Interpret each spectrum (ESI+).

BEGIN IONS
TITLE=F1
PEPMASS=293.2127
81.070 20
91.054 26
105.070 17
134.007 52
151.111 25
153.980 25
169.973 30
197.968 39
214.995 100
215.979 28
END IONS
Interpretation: Ion formula probably C18H29O3+. A better scan would help confirm this. Much of the strong signal is not assigned to this ion. RT 255 s.

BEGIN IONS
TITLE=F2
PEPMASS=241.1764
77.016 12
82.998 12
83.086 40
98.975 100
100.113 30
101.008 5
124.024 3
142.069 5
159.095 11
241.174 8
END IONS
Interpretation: Formula: undetermined. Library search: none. RT 255 s.

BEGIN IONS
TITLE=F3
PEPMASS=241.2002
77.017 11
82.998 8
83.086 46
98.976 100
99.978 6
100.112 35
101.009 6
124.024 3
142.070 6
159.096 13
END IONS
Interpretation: Small ions: 100.112 C6H14N+, 83.086 C6H11+. Formula: undetermined. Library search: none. The spectrum may be mixed. RT 256 s.

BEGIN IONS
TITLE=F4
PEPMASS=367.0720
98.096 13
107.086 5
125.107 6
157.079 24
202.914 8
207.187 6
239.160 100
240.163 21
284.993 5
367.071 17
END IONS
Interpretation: Small ions: 125.107 C7H13N2+, 107.086 C8H11+, 98.096 C6H12N+. Formula: undetermined. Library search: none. RT 256 s.

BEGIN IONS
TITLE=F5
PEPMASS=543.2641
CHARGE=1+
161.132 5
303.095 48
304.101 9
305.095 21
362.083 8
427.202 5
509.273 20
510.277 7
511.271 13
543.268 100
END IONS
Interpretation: Mass differences fit H2S to 509.273. Small ions: 161.132 C12H17+. Formula: undetermined. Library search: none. RT 256 s.

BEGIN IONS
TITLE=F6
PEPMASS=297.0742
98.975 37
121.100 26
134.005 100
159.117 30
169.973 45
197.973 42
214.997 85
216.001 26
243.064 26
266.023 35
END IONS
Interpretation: Formula candidates: C13H17N2O2S2+ (50% of fragment height). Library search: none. RT 256 s.

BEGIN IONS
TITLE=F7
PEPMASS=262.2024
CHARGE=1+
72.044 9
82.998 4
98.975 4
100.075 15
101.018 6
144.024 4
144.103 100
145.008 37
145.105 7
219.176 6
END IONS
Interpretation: Ion C13H28NO4+, likely [M+H]+ of C13H27NO4; structure open. Likely class: Carboxylic acids and derivatives. RT 256 s.
Candidates for C13H27NO4 [M+H]+, with the chance of each: CCCCOCCOCCOC(=O)N(CC)CC (in silico): 0.16; none of these: 0.84
Assigned peaks: 72.044: C3H6NO+ (loss of C10H22O3); 100.075: C5H10NO+ (loss of C8H18O3); 144.103: C7H14NO2+ (loss of C6H14O2)

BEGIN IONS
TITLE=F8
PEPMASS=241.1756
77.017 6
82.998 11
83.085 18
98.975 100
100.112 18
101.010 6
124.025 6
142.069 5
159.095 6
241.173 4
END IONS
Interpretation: Formula: undetermined. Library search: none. RT 257 s.

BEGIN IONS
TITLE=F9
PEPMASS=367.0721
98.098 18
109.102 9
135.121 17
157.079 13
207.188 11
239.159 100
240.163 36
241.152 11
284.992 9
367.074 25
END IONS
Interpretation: Small ions: 109.102 C8H13+, 98.098 C6H12N+. Formula: undetermined. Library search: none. RT 257 s.

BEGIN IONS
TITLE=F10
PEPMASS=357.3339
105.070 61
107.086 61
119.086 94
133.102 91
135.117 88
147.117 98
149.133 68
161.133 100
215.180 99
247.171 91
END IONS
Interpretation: Small ions: 149.133 C11H17+, 147.117 C11H15+, 135.117 C10H15+, 133.102 C10H13+, 119.086 C9H11+, 107.086 C8H11+, 105.070 C8H9+. Formula: undetermined. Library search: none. The spectrum may be mixed. RT 258 s.

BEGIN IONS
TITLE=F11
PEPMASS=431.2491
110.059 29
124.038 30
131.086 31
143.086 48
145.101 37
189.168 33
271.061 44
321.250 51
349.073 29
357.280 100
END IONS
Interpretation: Small ions: 143.086 C11H11+, 131.086 C10H11+. Formula: undetermined. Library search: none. RT 258 s.

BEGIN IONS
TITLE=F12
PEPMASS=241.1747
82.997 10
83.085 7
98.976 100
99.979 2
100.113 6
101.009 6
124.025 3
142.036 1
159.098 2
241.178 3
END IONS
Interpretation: Small ions: 100.113 C6H14N+, 83.085 C6H11+. Formula: undetermined. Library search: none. RT 259 s.

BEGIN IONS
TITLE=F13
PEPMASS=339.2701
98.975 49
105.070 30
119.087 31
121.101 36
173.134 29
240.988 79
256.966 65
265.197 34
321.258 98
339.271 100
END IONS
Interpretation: Ion formula probably C24H35O+. RT 259 s.
Candidates for C24H34O [M+H]+, with the chance of each: C=C1CCC2(CCC3C4C=CC5=CC(C)CCC5(C)C4CCC32C)O1: 0.06; CC12CCC3C(CCC4CC(=C5C=CC=C5)CCC43C)C1CCC2O: 0.05; none of these: 0.89
Assigned peaks: 105.070: C8H9+; 119.087: C9H11+; 121.101: C9H13+; 173.134: C13H17+ (loss of C11H18O); 265.197: C20H25+ (loss of C4H10O); 321.258: C24H33+ (loss of H2O); 339.271: C24H35O+ (precursor)

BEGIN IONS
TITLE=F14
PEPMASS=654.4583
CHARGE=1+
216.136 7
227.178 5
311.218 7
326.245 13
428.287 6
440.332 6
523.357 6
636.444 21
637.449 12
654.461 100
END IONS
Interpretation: Ion formula probably C32H60N7O7+. RT 260 s.
Assigned peaks: 326.245: C17H32N3O3+; 428.287: C20H38N5O5+; 440.332: C20H46N3O7+; 636.444: C32H58N7O6+ (loss of H2O); 654.461: C32H60N7O7+ (precursor)

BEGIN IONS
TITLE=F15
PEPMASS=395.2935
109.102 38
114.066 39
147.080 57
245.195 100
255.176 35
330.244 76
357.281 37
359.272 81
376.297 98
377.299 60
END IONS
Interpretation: Ion formula probably C22H39N2O4+. The call may need more than this one scan. RT 261 s.

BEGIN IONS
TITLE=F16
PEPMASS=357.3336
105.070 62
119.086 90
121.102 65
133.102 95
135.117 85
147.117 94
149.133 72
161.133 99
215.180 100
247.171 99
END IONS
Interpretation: Small ions: 149.133 C11H17+, 147.117 C11H15+, 135.117 C10H15+, 133.102 C10H13+, 121.102 C9H13+, 119.086 C9H11+, 105.070 C8H9+. Formula: undetermined. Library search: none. The spectrum may be mixed. RT 261 s.

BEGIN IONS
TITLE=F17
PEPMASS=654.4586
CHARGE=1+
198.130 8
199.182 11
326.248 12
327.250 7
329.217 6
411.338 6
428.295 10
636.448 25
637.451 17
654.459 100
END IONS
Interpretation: Mass differences fit H2O to 636.448. Formula: undetermined. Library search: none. RT 261 s.

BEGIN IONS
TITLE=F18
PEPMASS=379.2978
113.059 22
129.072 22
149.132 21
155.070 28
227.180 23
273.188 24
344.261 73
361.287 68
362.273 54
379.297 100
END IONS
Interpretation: Ion formula probably C22H39N2O3+. A better scan would help confirm this. RT 262 s.

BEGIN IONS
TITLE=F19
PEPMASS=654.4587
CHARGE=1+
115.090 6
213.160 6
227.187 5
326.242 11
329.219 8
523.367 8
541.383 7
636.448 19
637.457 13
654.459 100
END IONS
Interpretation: Mass differences fit H2O to 636.448. Formula: undetermined. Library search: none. RT 263 s.

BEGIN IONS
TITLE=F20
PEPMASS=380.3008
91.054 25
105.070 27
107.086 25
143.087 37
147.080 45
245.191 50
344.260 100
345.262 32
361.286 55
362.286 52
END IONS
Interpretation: Ion formula probably C22H39N2O3+. What was isolated is the M+1 isotope of that ion. RT 264 s.

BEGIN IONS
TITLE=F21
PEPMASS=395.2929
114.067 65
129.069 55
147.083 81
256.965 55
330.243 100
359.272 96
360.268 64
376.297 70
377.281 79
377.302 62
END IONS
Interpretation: Mass differences fit H2O to 377.281, 2 H2O to 359.272. Formula: undetermined. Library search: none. RT 264 s.

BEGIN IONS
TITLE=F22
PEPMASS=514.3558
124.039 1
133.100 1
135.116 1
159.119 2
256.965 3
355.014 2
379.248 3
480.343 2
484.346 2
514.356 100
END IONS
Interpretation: Mass differences fit CH2O to 484.346. Formula: undetermined. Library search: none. RT 265 s.

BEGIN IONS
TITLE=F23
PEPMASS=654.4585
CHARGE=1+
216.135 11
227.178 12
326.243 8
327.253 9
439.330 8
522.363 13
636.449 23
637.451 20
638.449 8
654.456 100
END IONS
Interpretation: Mass differences fit H2O to 636.449. Formula: undetermined. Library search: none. RT 265 s.

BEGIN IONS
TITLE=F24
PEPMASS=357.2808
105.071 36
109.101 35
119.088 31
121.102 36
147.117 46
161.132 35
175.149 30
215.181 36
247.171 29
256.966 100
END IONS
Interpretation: Ion formula probably C24H37O2+. RT 266 s.
Assigned peaks: 105.071: C8H9+; 109.101: C8H13+; 121.102: C9H13+; 147.117: C11H15+; 161.132: C12H17+ (loss of C12H20O2); 175.149: C13H19+ (loss of C11H18O2); 215.181: C16H23+ (loss of C8H14O2); 247.171: C16H23O2+ (loss of C8H14)

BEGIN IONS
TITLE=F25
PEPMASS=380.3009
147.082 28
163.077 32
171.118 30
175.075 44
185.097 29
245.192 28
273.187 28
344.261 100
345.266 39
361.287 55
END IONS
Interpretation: Ion formula probably C22H39N2O3+. What was isolated is the M+1 isotope of that ion. RT 266 s.

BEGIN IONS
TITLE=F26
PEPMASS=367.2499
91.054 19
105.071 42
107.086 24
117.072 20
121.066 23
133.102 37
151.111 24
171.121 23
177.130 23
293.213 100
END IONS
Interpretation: Ion formula probably C21H35O5+. RT 266 s.
Candidates for C21H34O5 [M+H]+, with the chance of each: Cortolone, CC12CCC(O)CC1CCC1C2C(=O)CC2(C)C1CCC2(O)C(O)CO: 0.10; none of these: 0.90
Assigned peaks: 91.054: C7H7+; 105.071: C8H9+; 107.086: C8H11+; 121.066: C8H9O+; 133.102: C10H13+; 151.111: C10H15O+; 293.213: C18H29O3+ (loss of C3H6O2)

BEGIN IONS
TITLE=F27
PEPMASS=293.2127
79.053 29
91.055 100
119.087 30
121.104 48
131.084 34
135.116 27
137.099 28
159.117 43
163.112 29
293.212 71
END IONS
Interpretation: Ion formula probably C18H29O3+. A better scan would help confirm this. RT 266 s.

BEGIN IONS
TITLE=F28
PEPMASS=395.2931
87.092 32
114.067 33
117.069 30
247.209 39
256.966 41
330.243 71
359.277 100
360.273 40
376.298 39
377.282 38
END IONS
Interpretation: Mass differences fit H2O to 377.282. Small ions: 87.092 C4H11N2+. Formula: undetermined. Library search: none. RT 266 s.

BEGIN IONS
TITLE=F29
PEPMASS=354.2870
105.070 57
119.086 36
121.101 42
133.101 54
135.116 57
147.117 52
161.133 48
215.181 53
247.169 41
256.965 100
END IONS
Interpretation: Ion formula probably C17H40NO6+. The call may need more than this one scan. RT 267 s.

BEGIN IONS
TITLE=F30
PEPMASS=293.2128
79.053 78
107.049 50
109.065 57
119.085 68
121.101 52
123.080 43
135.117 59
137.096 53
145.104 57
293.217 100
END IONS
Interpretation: Small ions: 135.117 C10H15+, 119.085 C9H11+. Formula: undetermined. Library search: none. RT 268 s.
